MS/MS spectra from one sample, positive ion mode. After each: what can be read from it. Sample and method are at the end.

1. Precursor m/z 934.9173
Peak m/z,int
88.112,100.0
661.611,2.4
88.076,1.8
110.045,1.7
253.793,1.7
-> Best ion formula, uncertain: C60H120NO5+.

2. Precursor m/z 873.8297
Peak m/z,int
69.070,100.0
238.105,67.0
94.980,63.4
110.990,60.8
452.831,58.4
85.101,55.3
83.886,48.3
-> Best ion formula, uncertain: C57H109O5+.

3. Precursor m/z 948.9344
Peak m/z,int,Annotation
102.128,100.0,
85.101,4.8,C6H13+
455.186,3.0,
422.390,2.8,
112.121,2.7,
458.447,2.6,
124.969,2.5,
74.005,2.0,
-> Best ion formula, uncertain: C61H122NO5+.

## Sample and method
Sample origin: Homo sapiens
Mass spectrometer: Thermo Q Exactive Orbitrap
Preparation in this study: Monophasic extraction from cell plates with butanol-methanol 1:1; reversed-phase Acquity CSH C18 (100 x 2.1 mm, 1.7 um) LC, Thermo Q Exactive Orbitrap, positive mode.
This injection: genotype: wild type control; material: prostate cancer cells; extract: butanol-methanol 1:1; strain: 22Rv1; condition: 22rv1_CTL
Project: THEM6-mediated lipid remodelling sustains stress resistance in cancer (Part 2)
